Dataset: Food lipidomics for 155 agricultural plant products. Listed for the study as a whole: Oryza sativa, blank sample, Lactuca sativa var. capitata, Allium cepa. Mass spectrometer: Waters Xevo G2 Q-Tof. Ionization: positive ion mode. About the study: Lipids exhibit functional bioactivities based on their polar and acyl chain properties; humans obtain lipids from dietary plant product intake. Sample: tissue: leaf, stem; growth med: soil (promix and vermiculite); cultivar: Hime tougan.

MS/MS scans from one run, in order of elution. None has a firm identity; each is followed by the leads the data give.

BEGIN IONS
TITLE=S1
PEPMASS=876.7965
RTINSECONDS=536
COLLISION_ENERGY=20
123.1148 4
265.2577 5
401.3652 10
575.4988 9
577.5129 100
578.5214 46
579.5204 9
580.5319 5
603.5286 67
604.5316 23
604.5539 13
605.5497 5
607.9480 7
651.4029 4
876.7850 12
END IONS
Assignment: The ion is C55H106NO6+. This scan alone may not settle the call. Some main peaks are unassigned, so the spectrum may be mixed.

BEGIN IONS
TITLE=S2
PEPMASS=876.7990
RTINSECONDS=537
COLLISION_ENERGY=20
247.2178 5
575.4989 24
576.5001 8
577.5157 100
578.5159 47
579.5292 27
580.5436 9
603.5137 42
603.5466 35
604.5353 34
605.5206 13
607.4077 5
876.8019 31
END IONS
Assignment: The ion is C55H106NO6+. Likely class: Glycerolipids. This scan alone may not settle the call. (p = 0.97).
Peaks: 577.5157 = C37H69O4+; 578.5159 = C36H68NO4+; 876.8019 = precursor

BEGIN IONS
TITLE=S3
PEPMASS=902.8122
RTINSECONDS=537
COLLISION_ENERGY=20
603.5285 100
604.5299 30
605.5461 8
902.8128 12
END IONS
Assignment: The ion is C57H108NO6+. This scan alone may not settle the call. Some main peaks are unassigned, so the spectrum may be mixed.

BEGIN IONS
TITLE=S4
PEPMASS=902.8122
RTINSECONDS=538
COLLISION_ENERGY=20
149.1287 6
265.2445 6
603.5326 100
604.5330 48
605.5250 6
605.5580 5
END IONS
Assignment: The ion is C57H108NO6+. Likely class: Glycerolipids. This scan alone may not settle the call. (p = 0.96).
Peaks: 603.5326 = C39H71O4+

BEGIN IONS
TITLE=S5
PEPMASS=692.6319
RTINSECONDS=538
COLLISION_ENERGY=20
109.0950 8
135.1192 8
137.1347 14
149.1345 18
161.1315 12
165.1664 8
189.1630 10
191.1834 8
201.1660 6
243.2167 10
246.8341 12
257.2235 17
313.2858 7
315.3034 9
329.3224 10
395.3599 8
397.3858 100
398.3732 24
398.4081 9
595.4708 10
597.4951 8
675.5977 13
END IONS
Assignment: The ion is C47H82NO2+.

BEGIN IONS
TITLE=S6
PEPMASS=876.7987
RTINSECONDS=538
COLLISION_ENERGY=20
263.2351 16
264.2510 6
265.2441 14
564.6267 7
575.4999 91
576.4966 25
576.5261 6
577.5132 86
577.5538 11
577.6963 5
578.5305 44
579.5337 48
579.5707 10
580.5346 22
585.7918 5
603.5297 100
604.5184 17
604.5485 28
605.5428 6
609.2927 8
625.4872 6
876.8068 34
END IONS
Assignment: The ion is C55H106NO6+. This scan alone may not settle the call.

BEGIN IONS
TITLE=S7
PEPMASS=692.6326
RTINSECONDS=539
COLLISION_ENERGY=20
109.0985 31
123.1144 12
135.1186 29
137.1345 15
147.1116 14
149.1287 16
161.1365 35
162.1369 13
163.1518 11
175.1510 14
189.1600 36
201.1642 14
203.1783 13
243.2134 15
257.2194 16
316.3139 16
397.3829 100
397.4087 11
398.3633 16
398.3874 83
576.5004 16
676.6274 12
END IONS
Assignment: [M+NH4]+ of C47H78O2; probably SE 29:1/18:3, CCC=CCC=CCC=CCCCCCCCC(=O)OC1CCC2(C)C(=CCC3C2CCC2(C)C(C(C)CCC(CC)C(C)C)CCC32)C1 or a near isomer. Some main peaks are unassigned, so the spectrum may be mixed.

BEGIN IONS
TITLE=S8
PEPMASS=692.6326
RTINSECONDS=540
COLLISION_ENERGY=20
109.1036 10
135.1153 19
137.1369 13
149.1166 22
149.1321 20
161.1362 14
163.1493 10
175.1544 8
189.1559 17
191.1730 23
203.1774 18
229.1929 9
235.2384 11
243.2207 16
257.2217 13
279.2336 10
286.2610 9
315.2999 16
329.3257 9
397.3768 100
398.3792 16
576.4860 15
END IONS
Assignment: The ion is C47H82NO2+. Some main peaks are unassigned, so the spectrum may be mixed.

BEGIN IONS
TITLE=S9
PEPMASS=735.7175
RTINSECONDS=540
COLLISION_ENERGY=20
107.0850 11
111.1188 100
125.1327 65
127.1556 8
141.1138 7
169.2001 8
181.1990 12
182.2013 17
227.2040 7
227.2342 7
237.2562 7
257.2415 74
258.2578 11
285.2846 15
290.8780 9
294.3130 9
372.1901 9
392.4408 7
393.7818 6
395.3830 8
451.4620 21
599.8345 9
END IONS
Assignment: Ion formula probably C48H95O4+. This ion alone may not settle the call. Some main peaks are unassigned, so the spectrum may be mixed.

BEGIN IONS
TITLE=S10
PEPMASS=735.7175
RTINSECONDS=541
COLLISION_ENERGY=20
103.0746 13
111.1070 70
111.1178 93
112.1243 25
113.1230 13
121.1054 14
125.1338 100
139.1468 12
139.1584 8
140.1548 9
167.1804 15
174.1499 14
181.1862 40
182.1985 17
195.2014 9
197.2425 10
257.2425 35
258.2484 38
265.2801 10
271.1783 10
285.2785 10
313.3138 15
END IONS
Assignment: Ion formula probably C48H95O4+. This ion alone may not settle the call. Some main peaks are unassigned, so the spectrum may be mixed.

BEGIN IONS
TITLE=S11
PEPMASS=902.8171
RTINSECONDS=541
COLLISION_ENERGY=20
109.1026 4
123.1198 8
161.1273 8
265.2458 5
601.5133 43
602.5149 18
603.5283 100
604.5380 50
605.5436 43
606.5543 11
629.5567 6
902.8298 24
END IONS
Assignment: The ion is C57H108NO6+. This scan alone may not settle the call.

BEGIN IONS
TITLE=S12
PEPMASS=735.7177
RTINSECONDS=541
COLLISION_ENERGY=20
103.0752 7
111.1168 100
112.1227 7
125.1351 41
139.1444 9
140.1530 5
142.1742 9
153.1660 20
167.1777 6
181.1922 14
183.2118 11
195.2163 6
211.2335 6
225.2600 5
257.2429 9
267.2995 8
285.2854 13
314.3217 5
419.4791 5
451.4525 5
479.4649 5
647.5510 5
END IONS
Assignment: Ion formula probably C48H95O4+. (p = 0.58).
Peaks: 103.0752 = C5H11O2+; 111.1168 = C8H15+; 183.2118 = C13H27+; 451.4525 = C30H59O2+

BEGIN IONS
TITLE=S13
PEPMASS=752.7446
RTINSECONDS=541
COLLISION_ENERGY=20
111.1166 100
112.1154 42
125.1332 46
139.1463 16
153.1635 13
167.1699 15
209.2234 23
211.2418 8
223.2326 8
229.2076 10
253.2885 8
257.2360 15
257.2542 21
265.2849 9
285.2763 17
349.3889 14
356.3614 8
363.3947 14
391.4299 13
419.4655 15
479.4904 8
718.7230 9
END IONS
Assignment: Ion formula probably C48H98NO4+.
Peaks: 111.1166 = C8H15+; 125.1332 = C9H17+; 153.1635 = C11H21+; 211.2418 = C15H31+; 253.2885 = C18H37+; 391.4299 = C28H55+

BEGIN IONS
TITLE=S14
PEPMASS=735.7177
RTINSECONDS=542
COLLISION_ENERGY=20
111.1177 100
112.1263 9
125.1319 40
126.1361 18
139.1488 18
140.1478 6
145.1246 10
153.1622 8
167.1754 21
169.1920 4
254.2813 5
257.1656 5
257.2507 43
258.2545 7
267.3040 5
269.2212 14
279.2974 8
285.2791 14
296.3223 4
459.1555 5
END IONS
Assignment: Ion formula probably C48H95O4+. (p = 0.58).
Peaks: 111.1177 = C8H15+; 125.1319 = C9H17+; 139.1488 = C10H19+; 267.3040 = C19H39+; 285.2791 = C18H37O2+

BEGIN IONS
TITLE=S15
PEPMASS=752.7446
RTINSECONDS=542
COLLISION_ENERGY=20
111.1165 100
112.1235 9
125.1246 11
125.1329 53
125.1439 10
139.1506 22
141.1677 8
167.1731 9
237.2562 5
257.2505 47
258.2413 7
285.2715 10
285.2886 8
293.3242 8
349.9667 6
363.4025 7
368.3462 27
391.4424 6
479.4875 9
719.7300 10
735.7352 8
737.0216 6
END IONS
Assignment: Ion formula probably C48H98NO4+.
Peaks: 111.1165 = C8H15+; 125.1329 = C9H17+; 237.2562 = C17H33+; 258.2413 = C15H32NO2+; 368.3462 = C27H44+•

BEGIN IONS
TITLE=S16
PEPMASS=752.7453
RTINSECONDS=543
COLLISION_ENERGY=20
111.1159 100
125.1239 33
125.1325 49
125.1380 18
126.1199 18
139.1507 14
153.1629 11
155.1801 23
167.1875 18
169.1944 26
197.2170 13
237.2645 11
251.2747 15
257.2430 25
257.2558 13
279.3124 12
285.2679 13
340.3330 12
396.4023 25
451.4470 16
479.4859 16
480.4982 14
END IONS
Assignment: Ion formula probably C48H98NO4+.

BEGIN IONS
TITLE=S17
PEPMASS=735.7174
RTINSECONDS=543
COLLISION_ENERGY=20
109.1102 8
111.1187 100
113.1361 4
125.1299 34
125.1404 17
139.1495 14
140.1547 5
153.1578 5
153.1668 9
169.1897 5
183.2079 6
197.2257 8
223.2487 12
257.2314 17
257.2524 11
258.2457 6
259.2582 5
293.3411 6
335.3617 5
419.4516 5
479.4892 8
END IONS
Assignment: Ion formula probably C48H95O4+. Some main peaks are unassigned, so the spectrum may be mixed.

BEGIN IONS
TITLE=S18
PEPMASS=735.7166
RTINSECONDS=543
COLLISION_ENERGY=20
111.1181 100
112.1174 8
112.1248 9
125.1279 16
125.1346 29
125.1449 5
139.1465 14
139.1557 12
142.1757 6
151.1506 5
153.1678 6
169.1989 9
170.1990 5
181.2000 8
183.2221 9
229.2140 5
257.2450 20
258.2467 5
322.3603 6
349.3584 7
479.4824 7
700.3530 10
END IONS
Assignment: Ion formula probably C48H95O4+. This ion alone may not settle the call.

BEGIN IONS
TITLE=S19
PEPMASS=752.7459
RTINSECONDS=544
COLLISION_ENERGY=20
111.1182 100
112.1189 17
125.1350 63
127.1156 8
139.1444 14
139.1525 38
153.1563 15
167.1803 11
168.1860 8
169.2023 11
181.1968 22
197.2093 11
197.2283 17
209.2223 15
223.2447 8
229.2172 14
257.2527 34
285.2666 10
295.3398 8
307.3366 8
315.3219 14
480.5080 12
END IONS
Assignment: Ion formula probably C48H98NO4+. Some main peaks are unassigned, so the spectrum may be mixed.

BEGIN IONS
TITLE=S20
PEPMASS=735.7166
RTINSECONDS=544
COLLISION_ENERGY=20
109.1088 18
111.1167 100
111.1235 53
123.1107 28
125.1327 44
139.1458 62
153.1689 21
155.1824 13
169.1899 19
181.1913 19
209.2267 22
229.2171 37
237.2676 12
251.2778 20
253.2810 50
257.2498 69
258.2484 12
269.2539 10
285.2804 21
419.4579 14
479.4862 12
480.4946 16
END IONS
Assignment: Ion formula probably C48H95O4+. This ion alone may not settle the call. Some main peaks are unassigned, so the spectrum may be mixed.

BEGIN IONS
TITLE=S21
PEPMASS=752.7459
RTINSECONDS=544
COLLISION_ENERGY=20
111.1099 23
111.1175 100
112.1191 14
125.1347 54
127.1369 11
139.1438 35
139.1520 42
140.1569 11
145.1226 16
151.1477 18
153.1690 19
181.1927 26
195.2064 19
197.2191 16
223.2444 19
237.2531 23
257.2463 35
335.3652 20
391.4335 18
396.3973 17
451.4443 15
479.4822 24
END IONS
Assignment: Ion formula probably C48H98NO4+.

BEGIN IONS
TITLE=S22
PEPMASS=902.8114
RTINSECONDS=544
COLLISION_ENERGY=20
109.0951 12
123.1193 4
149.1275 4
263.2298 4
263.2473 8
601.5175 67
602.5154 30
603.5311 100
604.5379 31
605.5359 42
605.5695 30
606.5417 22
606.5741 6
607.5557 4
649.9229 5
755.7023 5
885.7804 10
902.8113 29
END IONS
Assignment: The ion is C57H108NO6+. Likely class: Glycerolipids. This scan alone may not settle the call. (p = 0.97).
Peaks: 601.5175 = C39H69O4+; 602.5154 = C38H68NO4+; 603.5311 = C39H71O4+; 605.5359 = C38H71NO4+•; 606.5417 = C38H72NO4+; 755.7023 = C54H91O+; 902.8113 = precursor
